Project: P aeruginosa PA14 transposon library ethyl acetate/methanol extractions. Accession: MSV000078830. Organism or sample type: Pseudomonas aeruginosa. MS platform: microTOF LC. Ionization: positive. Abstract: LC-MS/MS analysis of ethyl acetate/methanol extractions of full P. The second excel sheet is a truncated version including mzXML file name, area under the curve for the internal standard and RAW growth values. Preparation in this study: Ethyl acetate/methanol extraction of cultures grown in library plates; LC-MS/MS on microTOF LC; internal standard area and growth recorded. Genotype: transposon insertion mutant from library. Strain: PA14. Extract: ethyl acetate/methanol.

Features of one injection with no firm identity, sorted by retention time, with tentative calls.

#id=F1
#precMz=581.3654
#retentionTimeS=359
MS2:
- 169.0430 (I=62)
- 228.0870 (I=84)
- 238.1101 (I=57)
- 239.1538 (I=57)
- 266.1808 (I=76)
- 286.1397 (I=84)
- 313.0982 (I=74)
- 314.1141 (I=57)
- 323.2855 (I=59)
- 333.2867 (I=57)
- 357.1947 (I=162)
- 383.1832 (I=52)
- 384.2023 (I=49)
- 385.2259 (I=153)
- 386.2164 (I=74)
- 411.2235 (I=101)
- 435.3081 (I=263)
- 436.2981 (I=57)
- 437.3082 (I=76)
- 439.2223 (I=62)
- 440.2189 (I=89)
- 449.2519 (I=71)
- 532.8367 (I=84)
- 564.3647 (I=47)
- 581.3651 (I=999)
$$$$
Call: Tentative composition C30H54NaO9+. This scan alone may not settle the call.

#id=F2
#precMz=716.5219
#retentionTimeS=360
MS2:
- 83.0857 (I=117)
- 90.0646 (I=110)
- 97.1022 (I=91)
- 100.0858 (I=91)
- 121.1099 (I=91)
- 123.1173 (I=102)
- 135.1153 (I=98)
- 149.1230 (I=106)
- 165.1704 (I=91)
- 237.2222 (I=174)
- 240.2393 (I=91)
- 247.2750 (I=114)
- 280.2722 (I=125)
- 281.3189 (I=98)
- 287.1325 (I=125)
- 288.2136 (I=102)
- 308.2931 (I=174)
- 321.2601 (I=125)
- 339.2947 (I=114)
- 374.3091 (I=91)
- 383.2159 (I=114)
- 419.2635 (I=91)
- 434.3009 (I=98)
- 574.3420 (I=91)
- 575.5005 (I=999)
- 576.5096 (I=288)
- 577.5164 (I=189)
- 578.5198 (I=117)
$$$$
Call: Ion C39H75NO8P+, likely [M+H]+ of C39H74NO8P; structure open. Likely class: Glycerophospholipids.
Peak formulas, by exact mass: m/z 576.5096 C33H71NO4P+ (C6H4O4 lost) | m/z 575.5005 C37H67O4+ (C2H8NO4P lost) | m/z 434.3009 C22H45NO5P+ | m/z 308.2931 C20H38NO+ | m/z 288.2136 C15H30NO4+ | m/z 281.3189 C20H41+ | m/z 237.2222 C16H29O+ | m/z 135.1153 C10H15+ | m/z 123.1173 C9H15+ | m/z 97.1022 C7H13+ | m/z 83.0857 C6H11+

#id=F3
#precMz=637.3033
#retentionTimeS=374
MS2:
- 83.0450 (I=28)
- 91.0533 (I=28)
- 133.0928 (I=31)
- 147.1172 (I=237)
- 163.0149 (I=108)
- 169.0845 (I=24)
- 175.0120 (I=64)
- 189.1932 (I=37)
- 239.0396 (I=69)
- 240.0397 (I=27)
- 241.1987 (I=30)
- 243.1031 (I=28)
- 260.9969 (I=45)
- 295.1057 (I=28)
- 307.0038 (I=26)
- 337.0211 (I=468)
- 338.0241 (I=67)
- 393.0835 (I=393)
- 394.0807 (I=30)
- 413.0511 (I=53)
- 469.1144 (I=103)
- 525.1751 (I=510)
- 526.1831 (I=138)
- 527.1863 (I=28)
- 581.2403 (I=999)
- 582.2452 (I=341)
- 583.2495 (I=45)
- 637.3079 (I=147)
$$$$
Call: Tentative composition C33H51O8P2+.
Structure candidates for C33H50O8P2 [M+H]+, most likely first: CC(C)(C)c1ccc(OP2(=O)OCC3(CO2)COP(=O)(Oc2ccc(C(C)(C)C)cc2C(C)(C)C)OC3)c(C(C)(C)C)c1: 0.47 | not listed: 0.53
Peak formulas, by exact mass: m/z 637.3079 C33H51O8P2+ (precursor) | m/z 581.2403 C29H43O8P2+ (C4H8 lost) | m/z 525.1751 C25H35O8P2+ (C8H16 lost) | m/z 469.1144 C21H27O8P2+ (C12H24 lost) | m/z 413.0511 C17H19O8P2+ | m/z 393.0835 C15H23O8P2+ | m/z 163.0149 C5H8O4P+ | m/z 147.1172 C11H15+

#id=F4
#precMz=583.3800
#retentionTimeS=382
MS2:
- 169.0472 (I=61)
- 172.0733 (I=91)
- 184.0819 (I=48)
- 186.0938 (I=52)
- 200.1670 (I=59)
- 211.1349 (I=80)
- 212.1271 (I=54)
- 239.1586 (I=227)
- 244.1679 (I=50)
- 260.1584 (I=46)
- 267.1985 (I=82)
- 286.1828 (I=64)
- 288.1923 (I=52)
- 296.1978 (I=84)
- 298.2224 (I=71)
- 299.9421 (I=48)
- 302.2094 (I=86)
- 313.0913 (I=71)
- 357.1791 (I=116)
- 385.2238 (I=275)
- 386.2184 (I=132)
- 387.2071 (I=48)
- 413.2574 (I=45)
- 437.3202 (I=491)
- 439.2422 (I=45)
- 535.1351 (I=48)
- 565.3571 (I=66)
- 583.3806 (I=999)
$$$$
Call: Ion C30H56NaO9+, likely [M+Na]+ of C30H56O9; structure open. This scan alone may not settle the call.
Structure candidates for C30H56O9 [M+Na]+, most likely first: CCCCCCCCCC(CC(=O)O)OC(=O)CC(CCCCCCCCC)OC1OC(C)C(O)C(O)C1O: 0.45 | not listed: 0.55
Peak formulas, by exact mass: m/z 583.3806 C30H56NaO9+ (precursor) | m/z 437.3202 C24H46NaO5+ (C6H10O4 lost) | m/z 413.2574 C22H37O7+ (C8H19NaO2 lost) | m/z 267.1985 C16H27O3+ | m/z 211.1349 C12H19O3+ | m/z 169.0472 C6H10NaO4+

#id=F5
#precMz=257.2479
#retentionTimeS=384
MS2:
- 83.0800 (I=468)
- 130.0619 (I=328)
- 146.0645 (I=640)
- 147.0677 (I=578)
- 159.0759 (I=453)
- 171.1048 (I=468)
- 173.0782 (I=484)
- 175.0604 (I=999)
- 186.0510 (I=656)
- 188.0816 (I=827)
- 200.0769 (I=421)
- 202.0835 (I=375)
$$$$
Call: Tentative composition C16H33O2+. This scan alone may not settle the call. Much of the strong signal is not assigned to this ion.

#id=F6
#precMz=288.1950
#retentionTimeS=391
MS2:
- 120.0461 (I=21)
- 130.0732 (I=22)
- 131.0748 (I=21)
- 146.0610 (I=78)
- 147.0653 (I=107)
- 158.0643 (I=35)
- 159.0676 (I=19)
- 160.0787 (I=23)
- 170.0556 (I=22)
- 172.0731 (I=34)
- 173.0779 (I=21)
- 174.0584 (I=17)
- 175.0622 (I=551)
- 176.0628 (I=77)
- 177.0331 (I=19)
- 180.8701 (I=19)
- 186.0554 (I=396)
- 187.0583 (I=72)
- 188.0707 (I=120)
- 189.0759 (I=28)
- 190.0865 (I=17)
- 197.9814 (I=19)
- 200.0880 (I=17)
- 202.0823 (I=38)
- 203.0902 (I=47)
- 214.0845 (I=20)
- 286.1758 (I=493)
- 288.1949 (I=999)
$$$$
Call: Tentative composition C18H26NO2+. This scan alone may not settle the call.

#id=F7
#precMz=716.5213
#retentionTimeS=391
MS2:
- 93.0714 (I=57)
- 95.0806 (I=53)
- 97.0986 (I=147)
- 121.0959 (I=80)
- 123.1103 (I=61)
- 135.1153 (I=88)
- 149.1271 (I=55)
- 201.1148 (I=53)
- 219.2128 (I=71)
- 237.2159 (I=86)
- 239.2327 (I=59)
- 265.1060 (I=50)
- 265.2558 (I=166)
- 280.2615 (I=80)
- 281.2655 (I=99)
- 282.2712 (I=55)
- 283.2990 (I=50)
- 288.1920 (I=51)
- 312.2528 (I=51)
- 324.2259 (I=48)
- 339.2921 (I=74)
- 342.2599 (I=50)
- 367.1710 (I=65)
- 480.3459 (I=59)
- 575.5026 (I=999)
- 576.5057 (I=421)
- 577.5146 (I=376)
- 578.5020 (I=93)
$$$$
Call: Likely the lipid PE 34:2 (C39H74NO8P, [M+H]+).
Peak formulas, by exact mass: m/z 575.5026 C37H67O4+ (C2H8NO4P lost) | m/z 480.3459 C24H51NO6P+ | m/z 342.2599 C19H36NO4+ | m/z 324.2259 C15H35NO4P+ | m/z 312.2528 C18H34NO3+ | m/z 283.2990 C19H39O+ | m/z 280.2615 C18H34NO+ | m/z 265.1060 C14H17O5+ | m/z 219.2128 C16H27+ | m/z 135.1153 C10H15+ | m/z 93.0714 C7H9+

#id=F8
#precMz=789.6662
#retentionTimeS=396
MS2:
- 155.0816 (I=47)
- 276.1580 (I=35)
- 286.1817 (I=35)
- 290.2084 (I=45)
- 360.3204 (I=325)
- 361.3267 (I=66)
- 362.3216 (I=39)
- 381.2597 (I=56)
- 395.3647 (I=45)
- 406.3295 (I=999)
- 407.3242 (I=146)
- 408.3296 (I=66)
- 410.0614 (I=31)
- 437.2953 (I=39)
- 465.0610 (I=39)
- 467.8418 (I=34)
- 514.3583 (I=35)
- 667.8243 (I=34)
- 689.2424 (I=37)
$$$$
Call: Tentative composition C46H90N2NaO6+.
Peak formulas, by exact mass: m/z 360.3204 C22H43NNaO+

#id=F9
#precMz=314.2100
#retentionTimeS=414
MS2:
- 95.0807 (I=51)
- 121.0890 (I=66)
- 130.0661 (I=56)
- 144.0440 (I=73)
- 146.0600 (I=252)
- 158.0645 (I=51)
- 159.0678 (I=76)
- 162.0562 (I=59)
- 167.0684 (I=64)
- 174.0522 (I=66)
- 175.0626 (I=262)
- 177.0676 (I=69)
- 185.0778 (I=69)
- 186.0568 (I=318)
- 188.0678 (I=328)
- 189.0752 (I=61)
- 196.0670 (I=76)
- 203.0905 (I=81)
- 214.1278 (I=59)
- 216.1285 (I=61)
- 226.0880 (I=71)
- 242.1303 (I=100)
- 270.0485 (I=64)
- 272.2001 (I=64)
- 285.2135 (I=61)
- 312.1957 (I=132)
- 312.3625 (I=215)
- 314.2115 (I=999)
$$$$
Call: Tentative composition C20H28NO2+.

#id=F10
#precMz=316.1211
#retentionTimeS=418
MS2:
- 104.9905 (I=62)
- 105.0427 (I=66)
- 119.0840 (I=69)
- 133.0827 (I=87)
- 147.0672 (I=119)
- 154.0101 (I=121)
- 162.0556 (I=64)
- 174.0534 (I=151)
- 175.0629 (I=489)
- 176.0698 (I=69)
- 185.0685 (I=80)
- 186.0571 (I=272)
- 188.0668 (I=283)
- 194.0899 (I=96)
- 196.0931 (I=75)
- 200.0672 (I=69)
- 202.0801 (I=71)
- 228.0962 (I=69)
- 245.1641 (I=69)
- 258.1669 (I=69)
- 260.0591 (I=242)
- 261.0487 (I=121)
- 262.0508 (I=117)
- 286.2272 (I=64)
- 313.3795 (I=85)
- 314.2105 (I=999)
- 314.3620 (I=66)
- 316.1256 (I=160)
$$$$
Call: Tentative composition C17H19ClN3O+. This scan alone may not settle the call.

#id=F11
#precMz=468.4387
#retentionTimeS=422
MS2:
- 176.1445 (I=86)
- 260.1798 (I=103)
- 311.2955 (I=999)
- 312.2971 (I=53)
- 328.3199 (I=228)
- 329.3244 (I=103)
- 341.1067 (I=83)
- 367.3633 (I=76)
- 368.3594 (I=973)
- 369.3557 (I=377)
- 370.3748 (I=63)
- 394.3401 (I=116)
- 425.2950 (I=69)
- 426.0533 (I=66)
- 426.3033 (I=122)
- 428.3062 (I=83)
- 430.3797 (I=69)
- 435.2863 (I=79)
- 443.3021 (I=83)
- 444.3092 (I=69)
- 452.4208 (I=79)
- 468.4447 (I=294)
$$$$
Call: [M+H]+ of C29H57NO3; probably CCCCCCCCCCCCCCCCCC(=O)OCCN1C(C)(C)CC(O)CC1(C)C or a near isomer.
Structure candidates for C29H57NO3 [M+H]+, most likely first: CCCCCCCCCCCCCCCCCC(=O)OCCN1C(C)(C)CC(O)CC1(C)C: 0.73 | not listed: 0.27
Peak formulas, by exact mass: m/z 468.4447 C29H58NO3+ (precursor) | m/z 369.3557 C27H45+ (C2H13NO3 lost) | m/z 328.3199 C20H42NO2+ (C9H16O lost) | m/z 311.2955 C20H39O2+ (C9H19NO lost) | m/z 176.1445 C12H18N+

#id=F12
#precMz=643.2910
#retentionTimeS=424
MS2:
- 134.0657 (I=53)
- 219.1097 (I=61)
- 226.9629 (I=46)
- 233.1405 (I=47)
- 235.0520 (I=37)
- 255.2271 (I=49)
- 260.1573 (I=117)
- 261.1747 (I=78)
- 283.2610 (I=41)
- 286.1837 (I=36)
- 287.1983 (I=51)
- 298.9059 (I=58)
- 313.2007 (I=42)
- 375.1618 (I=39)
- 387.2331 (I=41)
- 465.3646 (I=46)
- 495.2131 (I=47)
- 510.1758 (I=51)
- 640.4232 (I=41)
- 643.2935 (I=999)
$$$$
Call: Tentative composition C33H50NaO7P2+. This ion alone may not settle the call.
Peak formulas, by exact mass: m/z 643.2935 C33H50NaO7P2+ (precursor) | m/z 283.2610 C18H35O2+ | m/z 226.9629 C6H6NaO4P2+ | m/z 219.1097 C8H21NaO3P+

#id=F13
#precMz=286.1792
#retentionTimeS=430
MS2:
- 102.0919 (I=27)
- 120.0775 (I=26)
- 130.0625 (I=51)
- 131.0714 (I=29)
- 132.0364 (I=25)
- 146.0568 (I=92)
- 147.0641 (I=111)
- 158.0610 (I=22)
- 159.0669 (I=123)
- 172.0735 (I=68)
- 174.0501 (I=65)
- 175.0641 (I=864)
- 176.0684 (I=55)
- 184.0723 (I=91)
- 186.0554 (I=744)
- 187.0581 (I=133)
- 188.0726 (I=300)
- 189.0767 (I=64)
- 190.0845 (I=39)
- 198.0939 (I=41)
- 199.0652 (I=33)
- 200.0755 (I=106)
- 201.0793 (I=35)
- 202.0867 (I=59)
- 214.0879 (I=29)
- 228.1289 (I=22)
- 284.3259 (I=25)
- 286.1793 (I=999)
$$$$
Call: Probably not a sample metabolite as such: calcium adduct ion, CaC15H29NNa+.

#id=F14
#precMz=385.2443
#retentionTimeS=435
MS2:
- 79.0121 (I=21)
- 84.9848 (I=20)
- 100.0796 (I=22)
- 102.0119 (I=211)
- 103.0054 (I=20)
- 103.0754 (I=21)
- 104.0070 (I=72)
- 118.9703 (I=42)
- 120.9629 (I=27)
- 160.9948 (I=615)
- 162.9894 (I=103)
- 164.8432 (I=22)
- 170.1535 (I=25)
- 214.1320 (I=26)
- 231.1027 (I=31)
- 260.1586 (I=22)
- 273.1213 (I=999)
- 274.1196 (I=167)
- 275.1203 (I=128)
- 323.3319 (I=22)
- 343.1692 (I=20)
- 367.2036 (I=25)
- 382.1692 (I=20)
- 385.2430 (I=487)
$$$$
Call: Ion C19H37N4S2+, likely [M+H]+ of C19H36N4S2; structure open. This scan alone may not settle the call.
Structure candidates for C19H36N4S2 [M+H]+, most likely first: 6-(dioctylamino)-1H-1,3,5-triazine-2,4-dithione, CCCCCCCCN(CCCCCCCC)c1nc(=S)[nH]c(=S)[nH]1: 0.14 | 4,6-bis(octylsulfanyl)-1,3,5-triazin-2-amine, CCCCCCCCSc1nc(N)nc(SCCCCCCCC)n1: 0.06 | 6-[bis(2-ethylhexyl)amino]-1H-1,3,5-triazine-2,4-dithione, CCCCC(CC)CN(CC(CC)CCCC)c1nc(=S)[nH]c(=S)[nH]1: 0.05 | not listed: 0.75
Peak formulas, by exact mass: m/z 385.2430 C19H37N4S2+ (precursor) | m/z 273.1213 C11H21N4S2+ (C8H16 lost)

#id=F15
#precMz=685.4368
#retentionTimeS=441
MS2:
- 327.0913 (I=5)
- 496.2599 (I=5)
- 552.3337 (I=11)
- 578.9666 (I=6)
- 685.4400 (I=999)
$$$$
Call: [M+Na]+ of C42H63O4P; a weak lead is Tris(2,4-di-tert-butylphenyl)phosphate, CC(C)(C)c1ccc(OP(=O)(Oc2ccc(C(C)(C)C)cc2C(C)(C)C)Oc2ccc(C(C)(C)C)cc2C(C)(C)C)c(C(C)(C)C)c1 or something close to it. This ion alone may not settle the call.

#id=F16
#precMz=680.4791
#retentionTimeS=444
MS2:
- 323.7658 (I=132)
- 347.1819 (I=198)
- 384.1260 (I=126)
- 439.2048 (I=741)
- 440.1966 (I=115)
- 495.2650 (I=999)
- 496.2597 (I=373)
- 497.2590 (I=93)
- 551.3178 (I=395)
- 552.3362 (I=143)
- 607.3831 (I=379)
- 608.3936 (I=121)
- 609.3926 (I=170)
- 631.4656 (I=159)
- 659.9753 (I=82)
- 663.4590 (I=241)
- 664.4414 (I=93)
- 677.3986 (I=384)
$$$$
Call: Tentative composition C42H67NO4P+.
Peak formulas, by exact mass: m/z 664.4414 C41H63NO4P+ (CH4 lost) | m/z 663.4590 C42H64O4P+ (NH3 lost) | m/z 496.2597 C29H39NO4P+ (C13H28 lost) | m/z 495.2650 C30H40O4P+ (C12H27N lost) | m/z 440.1966 C25H31NO4P+ | m/z 439.2048 C26H32O4P+ | m/z 347.1819 C27H23+

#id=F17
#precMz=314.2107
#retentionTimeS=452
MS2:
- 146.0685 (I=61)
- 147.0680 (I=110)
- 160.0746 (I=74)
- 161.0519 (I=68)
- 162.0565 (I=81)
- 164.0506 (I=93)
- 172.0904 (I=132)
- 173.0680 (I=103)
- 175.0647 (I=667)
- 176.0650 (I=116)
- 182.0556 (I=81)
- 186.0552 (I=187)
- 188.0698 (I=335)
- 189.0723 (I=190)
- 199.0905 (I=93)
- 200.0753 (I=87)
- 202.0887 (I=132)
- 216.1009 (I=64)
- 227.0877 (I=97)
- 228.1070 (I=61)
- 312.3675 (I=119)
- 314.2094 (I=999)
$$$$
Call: Ion C20H28NO2+, likely [M+H]+ of C20H27NO2; structure open.
Structure candidates for C20H27NO2 [M+H]+, most likely first: 1-hydroxy-2-[(Z)-undec-4-enyl]quinolin-4-one, CCCCCCC=CCCCc1cc(=O)c2ccccc2n1O: 0.13 | 1-methoxy-3-methyl-2-[(E)-non-2-enyl]quinolin-4-one, CCCCCCC=CCc1c(C)c(=O)c2ccccc2n1OC: 0.07 | not listed: 0.80
Peak formulas, by exact mass: m/z 314.2094 C20H28NO2+ (precursor) | m/z 216.1009 C13H14NO2+ (C7H14 lost) | m/z 188.0698 C11H10NO2+ (C9H18 lost) | m/z 186.0552 C11H8NO2+ (C9H20 lost) | m/z 162.0565 C9H8NO2+ (C11H20 lost) | m/z 160.0746 C10H10NO+ (C10H18O lost)

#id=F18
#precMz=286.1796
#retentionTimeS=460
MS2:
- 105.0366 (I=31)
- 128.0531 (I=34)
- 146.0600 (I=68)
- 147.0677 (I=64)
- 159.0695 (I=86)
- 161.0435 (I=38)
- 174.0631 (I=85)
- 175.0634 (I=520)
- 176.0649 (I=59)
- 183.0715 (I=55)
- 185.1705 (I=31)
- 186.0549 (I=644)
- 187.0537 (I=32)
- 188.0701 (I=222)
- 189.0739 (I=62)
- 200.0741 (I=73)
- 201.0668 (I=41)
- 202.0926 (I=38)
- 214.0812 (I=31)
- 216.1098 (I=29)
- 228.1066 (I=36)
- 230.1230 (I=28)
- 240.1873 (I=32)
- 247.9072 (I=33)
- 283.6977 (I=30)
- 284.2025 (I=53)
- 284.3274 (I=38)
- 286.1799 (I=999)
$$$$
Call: Tentative composition C18H24NO2+.
Structure candidates for C18H23NO2 [M+H]+, most likely first: 1-hydroxy-2-(non-1-en-1-yl)quinolin-4-one, CCCCCCCC=Cc1cc(=O)c2ccccc2n1O: 0.14 | 1-hydroxy-2-[(E)-non-2-enyl]quinolin-4-one, CCCCCCC=CCc1cc(=O)c2ccccc2n1O: 0.04 | not listed: 0.82
Peak formulas, by exact mass: m/z 286.1799 C18H24NO2+ (precursor) | m/z 188.0701 C11H10NO2+ (C7H14 lost) | m/z 186.0549 C11H8NO2+ (C7H16 lost) | m/z 146.0600 C9H8NO+ (C9H16O lost)

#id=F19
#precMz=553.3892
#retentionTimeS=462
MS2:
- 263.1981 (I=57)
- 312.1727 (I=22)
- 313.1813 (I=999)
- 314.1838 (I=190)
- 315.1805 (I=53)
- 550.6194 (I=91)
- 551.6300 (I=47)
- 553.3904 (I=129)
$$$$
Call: Ion C30H58NaO5S+, likely [M+Na]+ of C30H58O5S; structure open.
Structure candidates for C30H58O5S [M+Na]+, most likely first: Didodecyl 3,3'-sulphinylbispropionate, CCCCCCCCCCCCOC(=O)CC[S+]([O-])CCC(=O)OCCCCCCCCCCCC: 0.37 | not listed: 0.63
